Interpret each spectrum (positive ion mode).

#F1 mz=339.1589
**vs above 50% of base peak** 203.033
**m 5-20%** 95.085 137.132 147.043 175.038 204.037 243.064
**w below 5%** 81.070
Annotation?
Likely 8-geranyloxypsoralen, CC(C)=CCCC(C)=CCOc1c2occc2cc2ccc(=O)oc12 or a close isomer (C21H22O4, [M+H]+). Class: Coumarins and derivatives. Estimated probability 0.71. Retention time: 7.6 min.
Assigned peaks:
81.070: C6H9+
95.085: C7H11+
137.132: C10H17+
147.043: C9H7O2+
175.038: C10H7O3+
203.033: C11H7O4+
243.064: C14H11O4+
Ranked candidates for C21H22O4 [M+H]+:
8-geranyloxypsoralen, CC(C)=CCCC(C)=CCOc1c2occc2cc2ccc(=O)oc12 0.26
CC1=C(COc2c3occc3cc3ccc(=O)oc23)CC(C)(C)CC1 0.08
none of these 0.66

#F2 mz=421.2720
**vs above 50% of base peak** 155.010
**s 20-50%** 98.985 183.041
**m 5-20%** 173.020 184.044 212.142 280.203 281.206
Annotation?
Best ion formula, uncertain: C21H42O6P+. Estimated probability 0.58. Retention time: 7.8 min.
Assigned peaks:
98.985: H4O4P+
155.010: C3H8O5P+
173.020: C3H10O6P+
183.041: C5H12O5P+

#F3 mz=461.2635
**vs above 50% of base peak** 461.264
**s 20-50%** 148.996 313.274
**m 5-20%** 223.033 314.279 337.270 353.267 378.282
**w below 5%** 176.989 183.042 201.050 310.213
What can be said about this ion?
[M+Na]+ of C21H43O7P; a weak lead is CCCCCCCCCCCCCCCC(=O)OCC(O)COP(=O)(O)OCC or something close to it. Class: Glycerophospholipids. Estimated probability 0.68. Retention time: 7.8 min.
Assigned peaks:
148.996: C2H7NaO4P+
223.033: C5H13NaO6P+
313.274: C19H37O3+
337.270: C19H38NaO3+
461.264: C21H43NaO7P+ precursor
Ranked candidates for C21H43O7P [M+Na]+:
CCCCCCCCCCCCCCCC(=O)OCC(O)COP(=O)(O)OCC 0.68
none of these 0.32

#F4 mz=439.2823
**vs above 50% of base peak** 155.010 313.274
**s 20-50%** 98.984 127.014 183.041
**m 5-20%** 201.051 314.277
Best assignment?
[M+H]+ of C21H43O7P; a weak lead is CCCCCCCCCCCCCCCC(=O)OCC(O)COP(=O)(O)OCC or something close to it. Class: Glycerophospholipids. Estimated probability 0.69. Retention time: 7.8 min.
Assigned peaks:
98.984: H4O4P+
127.014: C2H8O4P+
155.010: C3H8O5P+
183.041: C5H12O5P+
201.051: C5H14O6P+
313.274: C19H37O3+
Ranked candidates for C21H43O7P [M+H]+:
CCCCCCCCCCCCCCCC(=O)OCC(O)COP(=O)(O)OCC 0.69
CCCCCCCCCCCCCCCC(=O)OCC(O)COP(=O)(OC)OC 0.07
none of these 0.24

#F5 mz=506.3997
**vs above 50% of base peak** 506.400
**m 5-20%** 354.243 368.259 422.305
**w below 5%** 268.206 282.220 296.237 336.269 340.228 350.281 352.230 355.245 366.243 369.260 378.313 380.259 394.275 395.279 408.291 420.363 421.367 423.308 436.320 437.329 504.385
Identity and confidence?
Tentative formulas, best first: C34H52NO2+, score 0.54. Assuming C34H52NO2+: fragments: 436.320 C29H42NO2+, 422.305 C28H40NO2+, 420.363 C30H46N+, 408.291 C27H38NO2+, 394.275 C26H36NO2+, 380.259 C25H34NO2+, 378.313 C27H40N+, 368.259 C24H34NO2+, 366.243 C24H32NO2+, 354.243 C23H32NO2+, 350.281 C25H36N+, 340.228 C22H30NO2+, 336.269 C24H34N+, 296.237 C21H30N+, 282.220 C20H28N+, 268.206 C19H26N+. Retention time: 7.8 min.

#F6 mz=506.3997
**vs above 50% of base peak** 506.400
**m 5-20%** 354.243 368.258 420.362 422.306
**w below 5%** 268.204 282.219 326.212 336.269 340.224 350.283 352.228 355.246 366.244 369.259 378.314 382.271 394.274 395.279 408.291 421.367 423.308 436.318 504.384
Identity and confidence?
Tentative formulas, best first: C34H52NO2+, score 0.52. Assuming C34H52NO2+: fragment formulas: 436.318 C29H42NO2+, 422.306 C28H40NO2+, 420.362 C30H46N+, 408.291 C27H38NO2+, 394.274 C26H36NO2+, 382.271 C25H36NO2+, 378.314 C27H40N+, 368.258 C24H34NO2+, 366.244 C24H32NO2+, 354.243 C23H32NO2+, 352.228 C23H30NO2+, 350.283 C25H36N+, 340.224 C22H30NO2+, 336.269 C24H34N+, 326.212 C21H28NO2+, 282.219 C20H28N+, 268.204 C19H26N+. Retention time: 7.9 min.

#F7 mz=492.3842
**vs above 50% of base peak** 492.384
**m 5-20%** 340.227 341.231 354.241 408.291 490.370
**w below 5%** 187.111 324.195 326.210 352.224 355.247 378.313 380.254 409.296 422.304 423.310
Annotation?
Tentative formulas, best first: C33H50NO2+, score 0.62. Assuming C33H50NO2+: fragment formulas: 422.304 C28H40NO2+, 408.291 C27H38NO2+, 380.254 C25H34NO2+, 378.313 C27H40N+, 354.241 C23H32NO2+, 352.224 C23H30NO2+, 340.227 C22H30NO2+, 326.210 C21H28NO2+, 324.195 C21H26NO2+, 187.111 C13H15O+. Retention time: 7.9 min.

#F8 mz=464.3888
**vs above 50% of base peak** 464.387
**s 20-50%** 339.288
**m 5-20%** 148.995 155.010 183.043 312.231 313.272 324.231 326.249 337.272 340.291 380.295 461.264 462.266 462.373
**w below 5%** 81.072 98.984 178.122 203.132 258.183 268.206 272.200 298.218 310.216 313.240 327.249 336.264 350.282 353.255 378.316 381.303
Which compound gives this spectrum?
Best ion formula, uncertain: C32H50NO+. A better scan would help confirm this. Estimated probability 0.73. Retention time: 7.9 min.
Assigned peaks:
178.122: C11H16NO+
258.183: C17H24NO+
268.206: C19H26N+
272.200: C18H26NO+
298.218: C20H28NO+
310.216: C21H28NO+
312.231: C21H30NO+
324.231: C22H30NO+
326.249: C22H32NO+
336.264: C24H34N+
350.282: C25H36N+
378.316: C27H40N+
380.295: C26H38NO+
464.387: C32H50NO+ precursor

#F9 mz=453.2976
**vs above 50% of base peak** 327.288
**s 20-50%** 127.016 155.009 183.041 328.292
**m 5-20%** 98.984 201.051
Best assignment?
Ion C22H46O7P+, likely [M+H]+ of C22H45O7P; structure open. Class: Glycerophospholipids. Estimated probability 0.89. Retention time: 8.1 min.
Assigned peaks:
98.984: H4O4P+
155.009: C3H8O5P+
183.041: C5H12O5P+
201.051: C5H14O6P+
327.288: C20H39O3+
Ranked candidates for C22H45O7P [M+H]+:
CCCCCCCCCCCCCCCCC(=O)OCC(O)COP(=O)(O)OCC (in silico) 0.17
none of these 0.83

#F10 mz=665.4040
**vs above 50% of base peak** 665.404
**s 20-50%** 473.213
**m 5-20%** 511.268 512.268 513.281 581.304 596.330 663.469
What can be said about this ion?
Best ion formula, uncertain: C33H61O13+. This ion alone may not settle the call. Retention time: 8.3 min.

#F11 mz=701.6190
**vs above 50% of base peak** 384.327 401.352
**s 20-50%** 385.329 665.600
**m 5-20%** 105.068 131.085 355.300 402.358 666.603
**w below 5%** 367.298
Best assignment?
Best ion formula, uncertain: C44H81N2O4+. Class: Fatty Acyls. Estimated probability 0.67. Retention time: 9.6 min.
Assigned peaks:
105.068: C8H9+
131.085: C10H11+
355.300: C25H39O+
367.298: C26H39O+
384.327: C26H42NO+
401.352: C26H45N2O+
665.600: C44H77N2O2+
Ranked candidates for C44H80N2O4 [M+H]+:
CCCCCCC(O)CCCCCCCCCCC(=O)NCc1cccc(CNC(=O)CCCCCCCCCCC(O)CCCCCC)c1 0.28
CCCCCCC(O)CCCCCCCCCCC(=O)NCc1ccc(CNC(=O)CCCCCCCCCCC(O)CCCCCC)cc1 0.17
CCCCCCCC(O)CCCCCCCCCC(=O)NCc1cccc(CNC(=O)CCCCCCCCCC(O)CCCCCCC)c1 0.03
none of these 0.52

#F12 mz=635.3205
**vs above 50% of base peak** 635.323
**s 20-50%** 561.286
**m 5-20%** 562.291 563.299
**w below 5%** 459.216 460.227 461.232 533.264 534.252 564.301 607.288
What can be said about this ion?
Losses from the precursor: C2H4 to 607.288. Tentative formulas, best first: C37H47O9+, score 0.29. Retention time: 9.8 min.

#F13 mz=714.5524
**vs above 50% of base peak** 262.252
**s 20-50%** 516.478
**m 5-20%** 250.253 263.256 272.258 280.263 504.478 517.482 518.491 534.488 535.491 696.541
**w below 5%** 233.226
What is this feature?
Tentatively the lipid HexCer 34:2;O3 (C40H75NO9, [M+H]+). Estimated probability 0.53. Retention time: 9.9 min.
Assigned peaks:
233.226: C17H29+
250.253: C17H32N+
262.252: C18H32N+
272.258: C16H34NO2+
280.263: C18H34NO+
504.478: C33H62NO2+
516.478: C34H62NO2+
518.491: C34H64NO2+
534.488: C34H64NO3+
696.541: C40H74NO8+

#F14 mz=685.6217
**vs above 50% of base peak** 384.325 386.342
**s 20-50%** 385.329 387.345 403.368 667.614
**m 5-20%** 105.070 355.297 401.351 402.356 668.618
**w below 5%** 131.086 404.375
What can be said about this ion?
Best ion formula, uncertain: C44H81N2O3+. Estimated probability 0.59. Retention time: 11.1 min.
Assigned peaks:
105.070: C8H9+
131.086: C10H11+
384.325: C26H42NO+
386.342: C26H44NO+
401.351: C26H45N2O+
403.368: C26H47N2O+
667.614: C44H79N2O2+
Ranked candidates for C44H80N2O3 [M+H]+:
CCCCCCCCCCCCCCCCCC(=O)NCc1cccc(CNC(=O)CCCCCCCCCCC(O)CCCCCC)c1 0.26
none of these 0.74

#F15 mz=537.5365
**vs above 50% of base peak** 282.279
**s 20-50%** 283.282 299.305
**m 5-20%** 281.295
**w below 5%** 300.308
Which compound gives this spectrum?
[M+H]+ of C34H68N2O2; a weak lead is N-[2-(hexadecanoylamino)ethyl]hexadecanamide, CCCCCCCCCCCCCCCC(=O)NCCNC(=O)CCCCCCCCCCCCCCC or something close to it. Class: Fatty Acyls. Estimated probability 0.68. Retention time: 12.0 min.
Assigned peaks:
281.295: C18H37N2+
282.279: C18H36NO+
299.305: C18H39N2O+
Ranked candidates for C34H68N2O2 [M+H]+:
N-[2-(hexadecanoylamino)ethyl]hexadecanamide, CCCCCCCCCCCCCCCC(=O)NCCNC(=O)CCCCCCCCCCCCCCC 0.68
none of these 0.32

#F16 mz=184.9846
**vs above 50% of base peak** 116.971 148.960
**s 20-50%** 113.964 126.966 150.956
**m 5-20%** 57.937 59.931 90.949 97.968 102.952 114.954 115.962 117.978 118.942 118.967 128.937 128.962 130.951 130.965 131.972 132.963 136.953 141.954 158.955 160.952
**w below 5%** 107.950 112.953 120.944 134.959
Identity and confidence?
Likely inorganic or metal-containing ion. Estimated probability 0.80. Retention time: 13.3 min.

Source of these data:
Source given for the study: food metagenome
Acquired on: maXis
Study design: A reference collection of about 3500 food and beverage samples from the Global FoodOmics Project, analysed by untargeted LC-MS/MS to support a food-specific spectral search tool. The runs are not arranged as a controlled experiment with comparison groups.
Material: food and beverage
Method: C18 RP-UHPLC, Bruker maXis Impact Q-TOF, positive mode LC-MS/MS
Extract: ethanol
Study: Global Foodomics dataset 3500
